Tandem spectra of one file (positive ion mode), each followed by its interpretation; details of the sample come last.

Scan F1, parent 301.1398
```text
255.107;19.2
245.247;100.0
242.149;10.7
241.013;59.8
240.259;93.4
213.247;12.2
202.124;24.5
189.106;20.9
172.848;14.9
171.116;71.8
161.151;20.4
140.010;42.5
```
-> Best ion formula, uncertain: C16H22NaO4+. A better scan would help confirm this. RT = 31.8 min

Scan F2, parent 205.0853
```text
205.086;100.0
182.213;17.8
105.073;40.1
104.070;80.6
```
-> Composition C12H13O3+; not identified further. A better scan would help confirm this. RT = 31.8 min

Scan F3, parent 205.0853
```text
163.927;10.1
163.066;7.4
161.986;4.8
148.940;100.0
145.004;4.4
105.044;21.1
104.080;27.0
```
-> Composition C12H13O3+; not identified further. A better scan would help confirm this. Some main peaks are unassigned, so the spectrum may be mixed. RT = 31.8 min

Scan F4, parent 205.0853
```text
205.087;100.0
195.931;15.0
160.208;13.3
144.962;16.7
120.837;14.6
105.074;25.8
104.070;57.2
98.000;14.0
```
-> Best ion formula, uncertain: C12H13O3+. A better scan would help confirm this. RT = 32.0 min

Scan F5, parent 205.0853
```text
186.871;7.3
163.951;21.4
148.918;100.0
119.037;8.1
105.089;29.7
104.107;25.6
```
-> Composition C12H13O3+; not identified further. A better scan would help confirm this. Some main peaks are unassigned, so the spectrum may be mixed. RT = 32.0 min

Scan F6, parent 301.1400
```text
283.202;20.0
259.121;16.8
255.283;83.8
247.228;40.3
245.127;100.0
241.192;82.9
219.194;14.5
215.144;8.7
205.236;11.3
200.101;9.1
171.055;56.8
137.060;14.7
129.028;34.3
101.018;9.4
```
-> Best ion formula, uncertain: C16H22NaO4+. A better scan would help confirm this. RT = 32.1 min

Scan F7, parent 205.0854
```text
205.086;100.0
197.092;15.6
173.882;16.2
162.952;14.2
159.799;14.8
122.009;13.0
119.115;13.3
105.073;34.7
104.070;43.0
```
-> Best ion formula, uncertain: C12H13O3+. A better scan would help confirm this. RT = 32.1 min

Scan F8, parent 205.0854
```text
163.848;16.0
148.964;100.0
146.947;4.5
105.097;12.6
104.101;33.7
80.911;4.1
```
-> Best ion formula, uncertain: C12H13O3+. A better scan would help confirm this. Some main peaks are unassigned, so the spectrum may be mixed. RT = 32.2 min

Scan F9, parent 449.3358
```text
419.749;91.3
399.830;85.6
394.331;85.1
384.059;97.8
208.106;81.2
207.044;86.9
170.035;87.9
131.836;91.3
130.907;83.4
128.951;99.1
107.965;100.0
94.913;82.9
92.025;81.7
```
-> Best ion formula, uncertain: C26H45N2O4+. A better scan would help confirm this. RT = 32.3 min

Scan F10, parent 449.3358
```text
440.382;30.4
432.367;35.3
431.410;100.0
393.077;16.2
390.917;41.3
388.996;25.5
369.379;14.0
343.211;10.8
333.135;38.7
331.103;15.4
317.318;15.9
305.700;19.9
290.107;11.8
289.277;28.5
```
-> Best ion formula, uncertain: C26H45N2O4+. A better scan would help confirm this. Some main peaks are unassigned, so the spectrum may be mixed. RT = 32.3 min

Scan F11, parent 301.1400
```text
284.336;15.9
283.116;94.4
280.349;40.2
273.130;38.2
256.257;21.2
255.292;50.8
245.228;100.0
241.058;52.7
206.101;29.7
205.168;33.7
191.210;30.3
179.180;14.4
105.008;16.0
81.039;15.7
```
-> Best ion formula, uncertain: C16H22NaO4+. A better scan would help confirm this. RT = 32.3 min

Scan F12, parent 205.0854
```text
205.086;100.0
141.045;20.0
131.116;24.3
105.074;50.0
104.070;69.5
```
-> Best ion formula, uncertain: C12H13O3+. A better scan would help confirm this. RT = 32.3 min

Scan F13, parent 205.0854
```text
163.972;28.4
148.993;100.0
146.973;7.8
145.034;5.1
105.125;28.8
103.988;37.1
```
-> Best ion formula, uncertain: C12H13O3+. A better scan would help confirm this. Some main peaks are unassigned, so the spectrum may be mixed. RT = 32.3 min

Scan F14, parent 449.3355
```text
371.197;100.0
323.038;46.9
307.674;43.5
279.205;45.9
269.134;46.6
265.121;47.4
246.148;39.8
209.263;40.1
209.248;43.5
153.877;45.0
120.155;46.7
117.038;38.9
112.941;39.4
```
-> Best ion formula, uncertain: C26H45N2O4+. A better scan would help confirm this. RT = 32.4 min

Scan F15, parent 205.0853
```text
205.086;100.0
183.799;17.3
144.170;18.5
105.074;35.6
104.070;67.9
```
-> Composition C12H13O3+; not identified further. A better scan would help confirm this. RT = 32.5 min

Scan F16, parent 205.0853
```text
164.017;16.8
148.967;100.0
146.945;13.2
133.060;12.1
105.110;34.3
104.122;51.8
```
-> Best ion formula, uncertain: C12H13O3+. A better scan would help confirm this. Some main peaks are unassigned, so the spectrum may be mixed. RT = 32.5 min

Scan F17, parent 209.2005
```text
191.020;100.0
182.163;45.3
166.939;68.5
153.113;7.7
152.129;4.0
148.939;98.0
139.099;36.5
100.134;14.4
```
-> Reads as siloxane background ion. A better scan would help confirm this. RT = 32.6 min

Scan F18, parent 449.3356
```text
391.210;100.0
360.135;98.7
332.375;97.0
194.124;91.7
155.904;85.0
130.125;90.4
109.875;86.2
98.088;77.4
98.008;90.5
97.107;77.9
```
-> Best ion formula, uncertain: C26H45N2O4+. A better scan would help confirm this. RT = 32.6 min

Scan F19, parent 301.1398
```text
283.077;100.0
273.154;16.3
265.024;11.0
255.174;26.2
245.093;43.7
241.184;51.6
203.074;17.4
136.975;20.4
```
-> Best ion formula, uncertain: C16H22NaO4+. A better scan would help confirm this. RT = 32.6 min

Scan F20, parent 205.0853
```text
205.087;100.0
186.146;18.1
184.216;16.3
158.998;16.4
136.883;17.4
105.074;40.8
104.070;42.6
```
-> Composition C12H13O3+; not identified further. A better scan would help confirm this. RT = 32.6 min

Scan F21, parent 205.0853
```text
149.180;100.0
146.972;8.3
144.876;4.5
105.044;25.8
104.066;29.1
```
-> Composition C12H13O3+; not identified further. A better scan would help confirm this. Some main peaks are unassigned, so the spectrum may be mixed. RT = 32.6 min

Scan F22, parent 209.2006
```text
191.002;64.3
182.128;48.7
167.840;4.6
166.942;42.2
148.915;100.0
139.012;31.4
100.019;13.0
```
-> Reads as siloxane background ion. A better scan would help confirm this. RT = 32.7 min

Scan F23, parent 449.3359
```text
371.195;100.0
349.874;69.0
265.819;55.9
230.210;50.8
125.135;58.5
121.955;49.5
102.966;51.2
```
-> Best ion formula, uncertain: C26H45N2O4+. A better scan would help confirm this. RT = 32.7 min

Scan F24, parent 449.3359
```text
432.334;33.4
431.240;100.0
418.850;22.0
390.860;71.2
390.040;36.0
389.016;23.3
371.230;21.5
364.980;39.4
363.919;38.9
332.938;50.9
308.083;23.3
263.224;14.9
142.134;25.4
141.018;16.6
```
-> Best ion formula, uncertain: C26H45N2O4+. A better scan would help confirm this. Some main peaks are unassigned, so the spectrum may be mixed. RT = 32.7 min

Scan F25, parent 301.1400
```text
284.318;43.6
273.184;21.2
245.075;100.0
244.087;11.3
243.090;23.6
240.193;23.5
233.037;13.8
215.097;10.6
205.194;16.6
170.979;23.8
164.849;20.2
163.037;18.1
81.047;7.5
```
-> Best ion formula, uncertain: C16H22NaO4+. A better scan would help confirm this. RT = 32.8 min

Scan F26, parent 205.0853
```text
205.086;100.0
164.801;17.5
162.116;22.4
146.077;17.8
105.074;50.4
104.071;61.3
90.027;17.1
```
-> Composition C12H13O3+; not identified further. A better scan would help confirm this. RT = 32.8 min

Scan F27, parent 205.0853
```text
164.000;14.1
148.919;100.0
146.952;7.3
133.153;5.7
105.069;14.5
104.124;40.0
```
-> Composition C12H13O3+; not identified further. A better scan would help confirm this. Some main peaks are unassigned, so the spectrum may be mixed. RT = 32.8 min

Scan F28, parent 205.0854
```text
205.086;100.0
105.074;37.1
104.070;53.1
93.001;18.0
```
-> Best ion formula, uncertain: C12H13O3+. A better scan would help confirm this. RT = 32.9 min

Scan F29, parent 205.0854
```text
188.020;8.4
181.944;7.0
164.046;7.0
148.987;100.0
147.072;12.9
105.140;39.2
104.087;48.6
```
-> Best ion formula, uncertain: C12H13O3+. A better scan would help confirm this. Some main peaks are unassigned, so the spectrum may be mixed. RT = 32.9 min

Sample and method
Species: Homo sapiens
Mass spectrometer: LTQ Velos ETD
Study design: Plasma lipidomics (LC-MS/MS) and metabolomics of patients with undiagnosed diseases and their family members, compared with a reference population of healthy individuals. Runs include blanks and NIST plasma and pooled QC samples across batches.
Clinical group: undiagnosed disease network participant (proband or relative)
Method: LC-MS/MS lipidomics, positive mode
Material: blood plasma
Project: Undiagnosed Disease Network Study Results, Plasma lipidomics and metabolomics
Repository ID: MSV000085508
